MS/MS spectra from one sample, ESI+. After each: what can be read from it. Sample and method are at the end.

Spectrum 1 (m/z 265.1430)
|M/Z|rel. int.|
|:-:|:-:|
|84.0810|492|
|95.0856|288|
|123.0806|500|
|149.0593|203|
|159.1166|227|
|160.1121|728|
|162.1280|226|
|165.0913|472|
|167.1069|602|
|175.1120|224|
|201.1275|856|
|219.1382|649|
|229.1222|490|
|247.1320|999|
Losses from the precursor: H2O to 247.1320, 2 H2O to 229.1222, CH2O2 to 219.1382, CH2O2 + H2O to 201.1275. Small ions: 167.1069 C10H15O2+, 165.0913 C10H13O2+, 162.1280 C11H16N+, 160.1121 C11H14N+, 159.1166 C12H15+, 123.0806 C8H11O+, 95.0856 C7H11+, 84.0810 C5H10N+. Commonly read as 84.0810 (lysine or pipecolate immonium), though other structures fit. Eluted at 3.4 min.

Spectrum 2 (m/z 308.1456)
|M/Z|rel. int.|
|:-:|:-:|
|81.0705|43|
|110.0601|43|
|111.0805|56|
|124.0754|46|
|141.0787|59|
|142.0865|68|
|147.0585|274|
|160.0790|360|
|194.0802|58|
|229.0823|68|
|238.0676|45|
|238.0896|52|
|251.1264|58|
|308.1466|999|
Tentative composition C14H23NNaO5+. This scan alone may not settle the call. Eluted at 3.4 min.

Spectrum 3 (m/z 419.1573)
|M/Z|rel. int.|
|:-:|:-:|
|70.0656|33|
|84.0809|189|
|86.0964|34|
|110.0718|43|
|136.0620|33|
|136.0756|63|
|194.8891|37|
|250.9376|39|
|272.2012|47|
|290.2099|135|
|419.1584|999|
Likely O=C(C=Cc1ccc(O)cc1)NCCCCNC(=O)C=Cc1ccc(O)c(O)c1 (C22H24N2O5, [M+Na]+). Likely class: Cinnamic acids and derivatives. Another ion of the same compound would help confirm this. Eluted at 3.4 min.
Assigned peaks: 70.0656 C4H8N+; 84.0809 C5H10N+; 86.0964 C5H12N+; 136.0756 C8H10NO+; 419.1584 C22H24N2NaO5+ (precursor)

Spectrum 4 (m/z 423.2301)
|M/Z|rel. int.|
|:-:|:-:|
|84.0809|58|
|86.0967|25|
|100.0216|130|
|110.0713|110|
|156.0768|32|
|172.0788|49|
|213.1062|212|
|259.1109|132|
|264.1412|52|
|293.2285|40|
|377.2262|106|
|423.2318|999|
Losses from the precursor: CH2O2 to 377.2262. Small ions: 156.0768 C6H10N3O2+, 110.0713 C5H8N3+, 86.0967 C5H12N+, 84.0809 C5H10N+. Commonly read as 110.0713 (histidine immonium), 84.0809 (lysine or pipecolate immonium), though other structures fit. Eluted at 3.5 min.

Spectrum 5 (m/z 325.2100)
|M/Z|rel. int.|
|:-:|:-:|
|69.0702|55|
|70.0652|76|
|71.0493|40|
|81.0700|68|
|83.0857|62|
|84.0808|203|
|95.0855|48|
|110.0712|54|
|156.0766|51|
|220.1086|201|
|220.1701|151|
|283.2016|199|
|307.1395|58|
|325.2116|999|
Small ions: 110.0712 C5H8N3+, 95.0855 C7H11+, 84.0808 C5H10N+, 83.0857 C6H11+, 81.0700 C6H9+, 71.0493 C4H7O+, 70.0652 C4H8N+, 69.0702 C5H9+. Commonly read as 110.0712 (histidine immonium), 84.0808 (lysine or pipecolate immonium), 70.0652 (proline immonium), though other structures fit. Eluted at 3.5 min.

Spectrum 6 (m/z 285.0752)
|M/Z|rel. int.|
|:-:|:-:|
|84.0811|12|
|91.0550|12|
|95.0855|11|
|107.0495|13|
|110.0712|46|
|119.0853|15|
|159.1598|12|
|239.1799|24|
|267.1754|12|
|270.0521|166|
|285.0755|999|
Tentatively Oroxylin A, COc1c(O)cc2oc(-c3ccccc3)cc(=O)c2c1O or a related isomer (C16H12O5, [M+H]+). Likely class: Flavonoids. Eluted at 3.5 min.
Assigned peaks: 91.0550 C7H7+ (C9H6O5 lost); 107.0495 C7H7O+ (C9H6O4 lost); 270.0521 C15H10O5+•; 285.0755 C16H13O5+ (precursor)
Chance of each structure for C16H12O5 [M+H]+: Oroxylin A, COc1c(O)cc2oc(-c3ccccc3)cc(=O)c2c1O 31%; wogonin, COc1c(O)cc(O)c2c(=O)cc(-c3ccccc3)oc12 6%; Genkwanin, COc1cc(O)c2c(=O)cc(-c3ccc(O)cc3)oc2c1 5%; Negletein, COc1cc2oc(-c3ccccc3)cc(=O)c2c(O)c1O 5%; not listed 53%

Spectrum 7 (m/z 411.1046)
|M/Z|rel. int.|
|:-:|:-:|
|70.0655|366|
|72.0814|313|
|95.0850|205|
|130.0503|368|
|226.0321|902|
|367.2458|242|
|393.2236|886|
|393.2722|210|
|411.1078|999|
Small ions: 130.0503 C5H8NO3+, 95.0850 C7H11+, 72.0814 C4H10N+, 70.0655 C4H8N+. Commonly read as 70.0655 (proline immonium), though other structures fit. Eluted at 3.5 min.

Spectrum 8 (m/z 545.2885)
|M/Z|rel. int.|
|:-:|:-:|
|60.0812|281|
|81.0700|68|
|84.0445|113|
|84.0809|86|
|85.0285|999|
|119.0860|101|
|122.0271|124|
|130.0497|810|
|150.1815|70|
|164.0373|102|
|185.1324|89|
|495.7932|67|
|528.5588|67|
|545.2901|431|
Small ions: 130.0497 C5H8NO3+, 119.0860 C9H11+, 85.0285 C4H5O2+, 84.0809 C5H10N+, 84.0445 C4H6NO+, 81.0700 C6H9+, 60.0812 C3H10N+. Commonly read as 85.0285 (the acylcarnitine marker), though other structures fit. Eluted at 3.6 min.

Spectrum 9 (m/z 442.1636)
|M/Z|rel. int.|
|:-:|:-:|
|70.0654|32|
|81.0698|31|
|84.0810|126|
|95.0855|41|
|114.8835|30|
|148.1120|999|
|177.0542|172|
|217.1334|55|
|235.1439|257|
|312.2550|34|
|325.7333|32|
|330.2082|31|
Candidate ion formulas, none certain: C19H28N3O7S+ 0.55. Top candidate: [M+H]+ of C19H27N3O7S. Under C19H28N3O7S+: fragment formulas: 235.1439 C13H19N2O2+, 217.1334 C13H17N2O+, 177.0542 C10H9O3+, 148.1120 C10H14N+, 95.0855 C7H11+, 84.0810 C5H10N+. Eluted at 3.6 min.

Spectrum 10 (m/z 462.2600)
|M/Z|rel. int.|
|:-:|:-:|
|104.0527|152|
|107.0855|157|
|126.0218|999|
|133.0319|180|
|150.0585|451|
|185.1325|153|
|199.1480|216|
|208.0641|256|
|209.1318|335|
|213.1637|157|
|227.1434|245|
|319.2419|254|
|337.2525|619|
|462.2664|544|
Small ions: 107.0855 C8H11+. Eluted at 3.6 min.

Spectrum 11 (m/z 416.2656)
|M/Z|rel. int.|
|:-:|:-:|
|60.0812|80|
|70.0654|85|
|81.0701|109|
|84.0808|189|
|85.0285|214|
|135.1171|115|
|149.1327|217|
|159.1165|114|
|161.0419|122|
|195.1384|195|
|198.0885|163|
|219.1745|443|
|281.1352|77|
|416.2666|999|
Small ions: 159.1165 C12H15+, 149.1327 C11H17+, 135.1171 C10H15+, 85.0285 C4H5O2+, 84.0808 C5H10N+, 81.0701 C6H9+, 70.0654 C4H8N+, 60.0812 C3H10N+. Commonly read as 85.0285 (the acylcarnitine marker), 84.0808 (lysine or pipecolate immonium), 70.0654 (proline immonium), though other structures fit. Eluted at 3.7 min.

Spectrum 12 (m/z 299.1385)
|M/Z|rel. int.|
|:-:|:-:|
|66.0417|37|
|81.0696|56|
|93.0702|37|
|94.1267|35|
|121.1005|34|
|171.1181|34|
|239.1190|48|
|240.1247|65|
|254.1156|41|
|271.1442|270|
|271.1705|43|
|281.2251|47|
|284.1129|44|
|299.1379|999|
Tentative composition C17H19N2O3+. Eluted at 3.7 min.
Assigned peaks: 81.0696 C6H9+; 93.0702 C7H9+; 121.1005 C9H13+ (C8H6N2O3 lost); 271.1442 C16H19N2O2+ (CO lost); 299.1379 C17H19N2O3+ (precursor)
Chance of each structure for C17H18N2O3 [M+H]+: COC(=O)C1CC2C(=O)N3Cc4ccccc4C=C3C1N2C 10%; not listed 90%

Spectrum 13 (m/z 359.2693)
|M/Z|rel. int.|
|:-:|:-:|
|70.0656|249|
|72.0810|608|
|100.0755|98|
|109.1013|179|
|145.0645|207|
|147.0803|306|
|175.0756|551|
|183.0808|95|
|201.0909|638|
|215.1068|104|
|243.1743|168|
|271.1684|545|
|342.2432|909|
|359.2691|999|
Tentative composition C22H35N2O2+. This scan alone may not settle the call. Eluted at 3.7 min.
Assigned peaks: 70.0656 C4H8N+; 72.0810 C4H10N+; 100.0755 C5H10NO+; 109.1013 C8H13+; 145.0645 C10H9O+; 147.0803 C10H11O+; 175.0756 C11H11O2+ (C11H24N2 lost); 183.0808 C13H11O+ (C9H24N2O lost); 201.0909 C13H13O2+ (C9H22N2 lost); 215.1068 C14H15O2+ (C8H20N2 lost); 243.1743 C17H23O+ (C5H12N2O lost); 271.1684 C18H23O2+ (C4H12N2 lost); 342.2432 C22H32NO2+ (NH3 lost); 359.2691 C22H35N2O2+ (precursor)

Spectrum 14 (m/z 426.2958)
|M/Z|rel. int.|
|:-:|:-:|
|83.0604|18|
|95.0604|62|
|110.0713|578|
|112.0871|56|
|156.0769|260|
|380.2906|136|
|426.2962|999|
Tentative composition C22H40N3O5+. This scan alone may not settle the call. Eluted at 3.8 min.
Assigned peaks: 95.0604 C5H7N2+; 110.0713 C5H8N3+; 112.0871 C5H10N3+; 156.0769 C6H10N3O2+; 380.2906 C21H38N3O3+ (CH2O2 lost); 426.2962 C22H40N3O5+ (precursor)

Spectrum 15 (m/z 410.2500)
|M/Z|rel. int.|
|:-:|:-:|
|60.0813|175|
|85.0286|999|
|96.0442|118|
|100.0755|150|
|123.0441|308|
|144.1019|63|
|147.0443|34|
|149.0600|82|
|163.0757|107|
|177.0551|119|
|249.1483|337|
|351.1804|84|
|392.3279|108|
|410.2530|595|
Small ions: 144.1019 C7H14NO2+, 123.0441 C7H7O2+, 100.0755 C5H10NO+, 96.0442 C5H6NO+, 85.0286 C4H5O2+, 60.0813 C3H10N+. Commonly read as 85.0286 (the acylcarnitine marker), though other structures fit. Eluted at 3.8 min.

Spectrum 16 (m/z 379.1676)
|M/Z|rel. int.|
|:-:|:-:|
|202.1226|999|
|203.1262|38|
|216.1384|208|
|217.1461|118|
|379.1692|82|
Tentative composition C19H27N2O4S+. This scan alone may not settle the call. Eluted at 3.8 min.
Assigned peaks: 202.1226 C13H16NO+ (C6H11NO3S lost); 216.1384 C14H18NO+ (C5H9NO3S lost); 217.1461 C14H19NO+•; 379.1692 C19H27N2O4S+ (precursor)

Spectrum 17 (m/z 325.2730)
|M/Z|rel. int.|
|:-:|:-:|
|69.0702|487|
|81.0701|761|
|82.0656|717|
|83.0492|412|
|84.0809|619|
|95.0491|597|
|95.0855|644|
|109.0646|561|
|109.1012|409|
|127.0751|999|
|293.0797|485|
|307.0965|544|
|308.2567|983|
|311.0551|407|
Small ions: 127.0751 C7H11O2+, 109.1012 C8H13+, 109.0646 C7H9O+, 95.0855 C7H11+, 95.0491 C6H7O+, 84.0809 C5H10N+, 83.0492 C5H7O+, 82.0656 C5H8N+, 81.0701 C6H9+, 69.0702 C5H9+. Commonly read as 84.0809 (lysine or pipecolate immonium), though other structures fit. Eluted at 3.8 min.

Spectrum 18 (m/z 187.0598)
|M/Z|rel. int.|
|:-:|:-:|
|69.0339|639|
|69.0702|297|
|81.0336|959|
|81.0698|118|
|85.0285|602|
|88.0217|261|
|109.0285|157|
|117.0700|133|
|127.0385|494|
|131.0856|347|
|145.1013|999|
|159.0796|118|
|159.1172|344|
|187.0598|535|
Tentative composition C8H11O5+. Eluted at 3.9 min.
Assigned peaks: 69.0339 C4H5O+ (C4H6O4 lost); 69.0702 C5H9+ (C3H2O5 lost); 81.0336 C5H5O+ (C3H6O4 lost); 81.0698 C6H9+ (C2H2O5 lost); 85.0285 C4H5O2+ (C4H6O3 lost); 109.0285 C6H5O2+ (C2H6O3 lost); 127.0385 C6H7O3+ (C2H4O2 lost); 187.0598 C8H11O5+ (precursor)
Chance of each structure for C8H12O6 [M+H-H2O]+: CC(=O)OC1C2OCC(O2)C(O)C1O 9%; CC(=O)OC1C(O)C2COC(O2)C1O 9%; not listed 82%

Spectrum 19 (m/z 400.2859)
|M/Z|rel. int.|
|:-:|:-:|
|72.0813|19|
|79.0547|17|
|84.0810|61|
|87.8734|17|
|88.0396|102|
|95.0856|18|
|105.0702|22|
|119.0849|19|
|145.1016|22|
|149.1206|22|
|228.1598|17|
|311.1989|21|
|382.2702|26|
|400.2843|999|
Small ions: 145.1016 C11H13+, 105.0702 C8H9+, 95.0856 C7H11+, 88.0396 C3H6NO2+, 84.0810 C5H10N+, 79.0547 C6H7+, 72.0813 C4H10N+. Commonly read as 84.0810 (lysine or pipecolate immonium), though other structures fit. Eluted at 4.0 min.

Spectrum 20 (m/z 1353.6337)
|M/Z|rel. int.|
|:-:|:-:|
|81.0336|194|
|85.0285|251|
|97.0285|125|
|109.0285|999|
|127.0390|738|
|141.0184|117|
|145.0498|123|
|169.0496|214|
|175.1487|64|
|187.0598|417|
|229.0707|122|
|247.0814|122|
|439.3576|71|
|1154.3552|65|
Likely formula C63H100O31 ([M+H]+, ion C63H101O31+). Eluted at 4.0 min.
Assigned peaks: 81.0336 C5H5O+; 85.0285 C4H5O2+; 97.0285 C5H5O2+; 109.0285 C6H5O2+; 127.0390 C6H7O3+; 141.0184 C6H5O4+; 145.0498 C6H9O4+; 169.0496 C8H9O4+; 175.1487 C13H19+; 187.0598 C8H11O5+; 229.0707 C10H13O6+; 247.0814 C10H15O7+; 439.3576 C30H47O2+

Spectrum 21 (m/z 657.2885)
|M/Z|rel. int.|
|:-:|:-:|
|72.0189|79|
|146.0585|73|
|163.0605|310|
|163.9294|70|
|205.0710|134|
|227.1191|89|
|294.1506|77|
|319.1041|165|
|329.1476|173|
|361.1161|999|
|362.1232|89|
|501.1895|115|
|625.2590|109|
Likely formula C34H42N4O8 ([M+Na]+, ion C34H42N4NaO8+). Likely class: Tetrapyrroles and derivatives. Eluted at 4.0 min.
Assigned peaks: 205.0710 C8H13O6+; 319.1041 C14H15N4O5+; 329.1476 C16H22N2NaO4+; 361.1161 C19H18N2NaO4+; 362.1232 C18H20NO7+

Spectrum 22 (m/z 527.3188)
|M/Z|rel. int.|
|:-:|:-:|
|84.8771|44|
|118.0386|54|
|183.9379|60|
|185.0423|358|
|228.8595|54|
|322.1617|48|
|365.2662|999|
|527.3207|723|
Tentative composition C26H48NaO9+. Eluted at 4.0 min.
Assigned peaks: 185.0423 C6H10NaO5+; 365.2662 C20H38NaO4+ (C6H10O5 lost); 527.3207 C26H48NaO9+ (precursor)

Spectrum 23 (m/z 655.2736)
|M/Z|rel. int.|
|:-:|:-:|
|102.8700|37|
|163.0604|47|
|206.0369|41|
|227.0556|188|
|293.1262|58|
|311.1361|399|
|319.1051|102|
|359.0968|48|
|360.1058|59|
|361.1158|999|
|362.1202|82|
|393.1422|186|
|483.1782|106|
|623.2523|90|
Candidate ion formulas, none certain: C34H40N4NaO8+ 0.09. Eluted at 4.1 min.

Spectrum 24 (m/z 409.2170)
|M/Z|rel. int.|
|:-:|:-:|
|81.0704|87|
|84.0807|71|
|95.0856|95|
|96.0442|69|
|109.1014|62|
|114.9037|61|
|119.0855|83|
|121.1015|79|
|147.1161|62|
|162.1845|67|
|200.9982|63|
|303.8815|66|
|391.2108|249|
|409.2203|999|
Small ions: 121.1015 C9H13+, 119.0855 C9H11+, 109.1014 C8H13+, 96.0442 C5H6NO+, 95.0856 C7H11+, 84.0807 C5H10N+, 81.0704 C6H9+. Commonly read as 84.0807 (lysine or pipecolate immonium), though other structures fit. Eluted at 4.1 min.

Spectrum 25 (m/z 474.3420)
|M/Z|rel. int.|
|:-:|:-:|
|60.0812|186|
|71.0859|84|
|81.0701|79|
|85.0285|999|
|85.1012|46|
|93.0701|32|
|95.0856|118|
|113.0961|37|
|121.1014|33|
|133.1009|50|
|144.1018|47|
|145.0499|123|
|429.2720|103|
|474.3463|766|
Candidate ion formulas, none certain: C25H48NO7+ 0.87. Under C25H48NO7+: fragments: 145.0499 C6H9O4+, 144.1018 C7H14NO2+, 133.1009 C10H13+, 95.0856 C7H11+, 85.1012 C6H13+, 85.0285 C4H5O2+, 81.0701 C6H9+, 71.0859 C5H11+, 60.0812 C3H10N+. Eluted at 4.1 min.

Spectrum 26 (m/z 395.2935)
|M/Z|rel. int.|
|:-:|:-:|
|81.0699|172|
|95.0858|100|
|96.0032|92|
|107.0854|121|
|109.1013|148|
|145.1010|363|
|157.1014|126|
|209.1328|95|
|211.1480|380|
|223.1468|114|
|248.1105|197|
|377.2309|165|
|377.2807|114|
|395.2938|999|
Small ions: 157.1014 C12H13+, 145.1010 C11H13+, 109.1013 C8H13+, 107.0854 C8H11+, 95.0858 C7H11+, 81.0699 C6H9+. Eluted at 4.2 min.

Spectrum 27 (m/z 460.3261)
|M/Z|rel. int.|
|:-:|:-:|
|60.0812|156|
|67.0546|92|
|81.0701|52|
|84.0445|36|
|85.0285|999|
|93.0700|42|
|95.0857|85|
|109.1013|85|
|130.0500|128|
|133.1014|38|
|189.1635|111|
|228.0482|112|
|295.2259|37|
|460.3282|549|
Tentative composition C24H46NO7+. Eluted at 4.2 min.
Assigned peaks: 60.0812 C3H10N+; 67.0546 C5H7+; 81.0701 C6H9+; 85.0285 C4H5O2+; 93.0700 C7H9+; 95.0857 C7H11+; 109.1013 C8H13+; 130.0500 C5H8NO3+; 189.1635 C14H21+; 460.3282 C24H46NO7+ (precursor)

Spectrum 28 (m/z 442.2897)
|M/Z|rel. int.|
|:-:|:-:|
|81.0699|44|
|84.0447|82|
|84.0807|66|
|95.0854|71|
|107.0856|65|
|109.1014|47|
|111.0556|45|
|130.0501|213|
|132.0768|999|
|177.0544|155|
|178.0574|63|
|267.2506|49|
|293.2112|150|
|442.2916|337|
Small ions: 130.0501 C5H8NO3+, 107.0856 C8H11+, 95.0854 C7H11+, 84.0807 C5H10N+, 84.0447 C4H6NO+. Eluted at 4.2 min.

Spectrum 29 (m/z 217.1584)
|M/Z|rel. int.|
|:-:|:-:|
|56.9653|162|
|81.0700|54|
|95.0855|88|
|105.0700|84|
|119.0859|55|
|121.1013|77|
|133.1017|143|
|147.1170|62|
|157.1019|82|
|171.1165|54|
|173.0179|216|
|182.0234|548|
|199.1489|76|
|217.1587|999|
The ion is C15H21O+. Eluted at 4.2 min.

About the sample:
Source: Mus musculus
Acquired on: Q Exactive
Preparation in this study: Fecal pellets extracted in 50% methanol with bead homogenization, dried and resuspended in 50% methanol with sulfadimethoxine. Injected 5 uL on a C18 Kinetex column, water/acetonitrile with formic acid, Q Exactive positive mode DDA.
Setting: normal light:dark cycle
Strain: C57BL/6N
Social defeat: SD
Latitude and longitude as deposited: 40.10 N, 107.25 W
Time: day 62
Method: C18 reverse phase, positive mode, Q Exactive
Material: feces
Treatment: vehicle (borate-buffered saline)
Study: ONR Primary - Stool
MassIVE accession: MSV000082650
